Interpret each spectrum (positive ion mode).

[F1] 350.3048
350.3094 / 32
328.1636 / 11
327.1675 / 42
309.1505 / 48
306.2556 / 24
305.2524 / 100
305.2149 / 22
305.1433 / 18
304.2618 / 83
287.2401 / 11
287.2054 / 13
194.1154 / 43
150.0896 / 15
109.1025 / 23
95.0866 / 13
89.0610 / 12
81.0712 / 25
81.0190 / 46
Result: Tentative composition C22H40NO2+. A better scan would help confirm this. Much of the strong signal is not assigned to this ion. Observed at 5.5 min.

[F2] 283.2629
265.2523 / 47
247.2419 / 74 = C18H31+ loss of 2 H2O
163.1480 / 46
149.1325 / 67 = C11H17+ loss of C7H18O2
139.1118 / 43 = C9H15O+ loss of C9H20O
135.1169 / 80 = C10H15+ loss of C8H20O2
121.1013 / 68 = C9H13+ loss of C9H22O2
111.1170 / 39 = C8H15+ loss of C10H20O2
111.0807 / 36 = C7H11O+ loss of C11H24O
109.1015 / 54 = C8H13+ loss of C10H22O2
107.0859 / 50 = C8H11+ loss of C10H24O2
97.1016 / 86 = C7H13+ loss of C11H22O2
97.0652 / 40 = C6H9O+ loss of C12H26O
95.0860 / 90 = C7H11+ loss of C11H24O2
93.0704 / 40 = C7H9+ loss of C11H26O2
85.1017 / 64 = C6H13+ loss of C12H22O2
83.0861 / 100 = C6H11+
81.0705 / 81 = C6H9+
Result: C18H35O2+; most likely C18H34O2 as [M+H]+. No structure assigned. Likely class: Fatty Acyls. Observed at 5.5 min.

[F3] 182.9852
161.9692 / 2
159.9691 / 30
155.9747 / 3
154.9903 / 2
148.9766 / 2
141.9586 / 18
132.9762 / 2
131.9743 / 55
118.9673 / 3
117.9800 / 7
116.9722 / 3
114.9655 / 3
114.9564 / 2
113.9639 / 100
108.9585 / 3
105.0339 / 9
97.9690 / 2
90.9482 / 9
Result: Likely inorganic or metal-containing ion. Observed at 5.5 min.

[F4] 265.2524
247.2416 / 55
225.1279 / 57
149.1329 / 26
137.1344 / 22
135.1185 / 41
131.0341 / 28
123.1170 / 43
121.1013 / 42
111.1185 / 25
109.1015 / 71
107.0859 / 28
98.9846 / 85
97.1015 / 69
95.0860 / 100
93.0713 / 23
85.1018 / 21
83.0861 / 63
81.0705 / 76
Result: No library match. No confident formula. Losses from the precursor: H2O to 247.2416. Low-mass fragments fit 149.1329 C11H17+, 123.1170 C9H15+, 121.1013 C9H13+, 109.1015 C8H13+, 107.0859 C8H11+, 97.1015 C7H13+, 95.0860 C7H11+, 85.1018 C6H13+, 83.0861 C6H11+, 81.0705 C6H9+. Observed at 5.5 min.

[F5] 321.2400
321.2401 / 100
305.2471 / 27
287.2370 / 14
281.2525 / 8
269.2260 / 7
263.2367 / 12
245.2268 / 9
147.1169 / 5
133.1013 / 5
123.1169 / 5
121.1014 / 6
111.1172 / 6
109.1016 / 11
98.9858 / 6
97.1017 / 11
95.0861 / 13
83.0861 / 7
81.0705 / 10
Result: C18H34NaO3+; most likely C18H34O3 as [M+Na]+. No structure assigned. Observed at 5.6 min.

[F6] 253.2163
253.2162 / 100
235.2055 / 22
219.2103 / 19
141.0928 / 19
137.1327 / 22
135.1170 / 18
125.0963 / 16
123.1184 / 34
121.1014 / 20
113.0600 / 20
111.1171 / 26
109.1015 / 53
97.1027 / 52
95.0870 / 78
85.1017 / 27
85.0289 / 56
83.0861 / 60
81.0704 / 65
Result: The ion is C16H29O2+. Observed at 5.6 min.

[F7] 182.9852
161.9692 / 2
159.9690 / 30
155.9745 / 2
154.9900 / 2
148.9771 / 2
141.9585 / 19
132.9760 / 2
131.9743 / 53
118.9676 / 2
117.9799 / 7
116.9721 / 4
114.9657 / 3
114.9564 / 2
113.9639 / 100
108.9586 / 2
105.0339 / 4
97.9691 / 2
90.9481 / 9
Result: Likely inorganic or metal-containing ion. Observed at 5.6 min.

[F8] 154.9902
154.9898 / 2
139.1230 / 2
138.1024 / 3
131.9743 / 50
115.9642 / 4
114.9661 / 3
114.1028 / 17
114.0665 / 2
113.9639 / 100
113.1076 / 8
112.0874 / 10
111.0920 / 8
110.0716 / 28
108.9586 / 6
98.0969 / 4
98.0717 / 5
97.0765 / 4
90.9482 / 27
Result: Probably not a sample metabolite as such: iron adduct ion, FeC4H7N2O+. Observed at 5.6 min.

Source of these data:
MS platform: Q Exactive
Run type: blank
Project: MS Group 4 Person 4.1 through 4.4
